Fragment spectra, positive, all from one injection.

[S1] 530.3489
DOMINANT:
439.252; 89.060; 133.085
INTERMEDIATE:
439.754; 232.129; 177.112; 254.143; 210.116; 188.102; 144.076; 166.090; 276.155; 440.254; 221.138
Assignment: Low-mass fragments fit 144.076 C5H10N3O2+, 89.060 C4H9O2+. Formula: undetermined. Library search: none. Retention 13.3 min.

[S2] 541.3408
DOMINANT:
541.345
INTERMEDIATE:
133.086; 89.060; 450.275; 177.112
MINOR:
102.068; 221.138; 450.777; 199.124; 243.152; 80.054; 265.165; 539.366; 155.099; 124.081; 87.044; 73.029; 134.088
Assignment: Low-mass fragments fit 133.086 C6H13O3+, 89.060 C4H9O2+, 87.044 C4H7O2+, 73.029 C3H5O2+. Formula: undetermined. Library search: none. Retention 13.2 min.

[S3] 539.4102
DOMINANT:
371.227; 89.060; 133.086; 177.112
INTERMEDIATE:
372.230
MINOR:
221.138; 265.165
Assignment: [M+H]+ of C28H58O9; probably Octaethylene glycol monododecyl ether, CCCCCCCCCCCCOCCOCCOCCOCCOCCOCCOCCOCCO or a near isomer. Likely class: Organooxygen compounds. Retention 12.9 min.
Chance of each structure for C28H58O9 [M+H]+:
  Octaethylene glycol monododecyl ether, CCCCCCCCCCCCOCCOCCOCCOCCOCCOCCOCCOCCO (0.76)
  not listed (0.24)
Assigned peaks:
  89.060: C4H9O2+
  133.086: C6H13O3+
  177.112: C8H17O4+
  221.138: C10H21O5+
  265.165: C12H25O6+
  371.227: C16H35O9+ loss of C12H24

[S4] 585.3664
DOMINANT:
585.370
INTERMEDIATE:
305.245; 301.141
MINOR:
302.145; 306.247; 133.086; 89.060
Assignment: Low-mass fragments fit 133.086 C6H13O3+, 89.060 C4H9O2+. Formula: undetermined. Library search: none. Retention 13.2 min.

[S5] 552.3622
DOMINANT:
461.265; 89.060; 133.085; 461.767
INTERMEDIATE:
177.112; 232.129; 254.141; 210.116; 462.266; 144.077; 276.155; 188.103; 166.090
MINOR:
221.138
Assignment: Low-mass fragments fit 144.077 C5H10N3O2+, 89.060 C4H9O2+. Formula: undetermined. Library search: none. Retention 13.2 min.

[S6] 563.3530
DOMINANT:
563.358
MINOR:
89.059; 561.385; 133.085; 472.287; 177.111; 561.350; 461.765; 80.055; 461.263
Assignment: Tentative composition C32H51O8+. Retention 13.2 min.

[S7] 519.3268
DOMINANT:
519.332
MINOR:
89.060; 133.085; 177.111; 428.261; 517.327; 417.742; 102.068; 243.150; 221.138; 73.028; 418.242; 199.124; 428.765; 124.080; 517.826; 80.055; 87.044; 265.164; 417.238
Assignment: Tentative composition C30H47O7+. The call may need more than this one scan. Retention 13.3 min.
Assigned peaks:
  73.028: C3H5O2+
  87.044: C4H7O2+
  265.164: C12H25O6+

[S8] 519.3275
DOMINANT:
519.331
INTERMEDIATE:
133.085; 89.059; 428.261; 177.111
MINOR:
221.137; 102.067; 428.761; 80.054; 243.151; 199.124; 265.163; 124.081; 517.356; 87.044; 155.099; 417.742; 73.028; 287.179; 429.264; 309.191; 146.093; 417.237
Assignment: Tentative composition C30H47O7+. The call may need more than this one scan. Retention 13.3 min.
Assigned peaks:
  73.028: C3H5O2+
  87.044: C4H7O2+
  265.163: C12H25O6+
  309.191: C14H29O7+
  519.331: C30H47O7+ precursor

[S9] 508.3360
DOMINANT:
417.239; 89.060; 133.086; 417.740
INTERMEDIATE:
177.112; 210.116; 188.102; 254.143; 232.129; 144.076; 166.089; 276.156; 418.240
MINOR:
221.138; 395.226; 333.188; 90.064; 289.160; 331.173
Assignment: Low-mass fragments fit 144.076 C5H10N3O2+, 133.086 C6H13O3+, 89.060 C4H9O2+. Formula: undetermined. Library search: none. Retention 13.3 min.

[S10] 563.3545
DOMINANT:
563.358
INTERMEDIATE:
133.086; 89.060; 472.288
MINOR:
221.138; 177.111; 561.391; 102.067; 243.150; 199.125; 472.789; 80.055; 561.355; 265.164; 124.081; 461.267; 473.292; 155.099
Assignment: Low-mass fragments fit 133.086 C6H13O3+, 89.060 C4H9O2+. Formula: undetermined. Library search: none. Retention 13.2 min.

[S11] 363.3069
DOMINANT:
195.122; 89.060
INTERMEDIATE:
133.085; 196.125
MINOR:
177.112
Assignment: Tentatively 3,6,9,12-Tetraoxatetracosan-1-ol, CCCCCCCCCCCCOCCOCCOCCOCCO or a related isomer (C20H42O5, [M+H]+). Likely class: Organooxygen compounds. Retention 13.0 min.
Chance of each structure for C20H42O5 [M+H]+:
  3,6,9,12-Tetraoxatetracosan-1-ol, CCCCCCCCCCCCOCCOCCOCCOCCO (0.52)
  not listed (0.48)
Assigned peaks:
  195.122: C8H19O5+ loss of C12H24

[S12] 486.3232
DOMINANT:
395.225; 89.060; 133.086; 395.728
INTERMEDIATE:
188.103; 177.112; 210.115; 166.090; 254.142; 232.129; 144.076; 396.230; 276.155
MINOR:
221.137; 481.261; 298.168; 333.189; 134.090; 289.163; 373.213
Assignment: Low-mass fragments fit 144.076 C5H10N3O2+, 133.086 C6H13O3+, 89.060 C4H9O2+. Formula: undetermined. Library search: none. Retention 13.3 min.

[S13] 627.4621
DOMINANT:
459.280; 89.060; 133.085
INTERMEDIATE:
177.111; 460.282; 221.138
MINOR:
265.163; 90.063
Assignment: C32H67O11+; most likely C32H66O11 as [M+H]+. No structure assigned. Retention 12.9 min.
Chance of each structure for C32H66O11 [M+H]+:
  CCCCCCCCCCCCOCCOCCOCCOCCOCCOCCOCCOCCOCCOCCO (0.46)
  CC(C)CC(C)CC(CC(C)C)OCCOCCOCCOCCOCCOCCOCCOCCOCCOCCO (0.06)
  CCCCCCCCCCC(C)OCCOCCOCCOCCOCCOCCOCCOCCOCCOCCO (in silico) (0.03)
  not listed (0.45)
Assigned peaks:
  89.060: C4H9O2+
  133.085: C6H13O3+
  177.111: C8H17O4+
  221.138: C10H21O5+
  459.280: C20H43O11+ loss of C12H24

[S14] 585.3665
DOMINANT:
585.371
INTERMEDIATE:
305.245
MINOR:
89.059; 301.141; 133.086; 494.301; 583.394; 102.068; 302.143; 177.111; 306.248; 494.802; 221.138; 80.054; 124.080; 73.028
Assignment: Low-mass fragments fit 133.086 C6H13O3+, 89.059 C4H9O2+, 73.028 C3H5O2+. Formula: undetermined. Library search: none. Retention 13.2 min.

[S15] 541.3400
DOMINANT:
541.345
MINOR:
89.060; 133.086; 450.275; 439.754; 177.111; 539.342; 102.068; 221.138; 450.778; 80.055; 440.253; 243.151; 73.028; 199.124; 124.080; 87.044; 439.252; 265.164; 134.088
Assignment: Low-mass fragments fit 133.086 C6H13O3+, 89.060 C4H9O2+, 87.044 C4H7O2+, 73.028 C3H5O2+. Formula: undetermined. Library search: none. Retention 13.3 min.

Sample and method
Acquired on: impact
Sample metadata: extract: ethyl acetate; time: 48 h; run type: medium control; treatment: untreated control; medium: LB
Dataset: Burkholderia trimethoprim LB
Keywords: Burkholderia, Trimethoprim
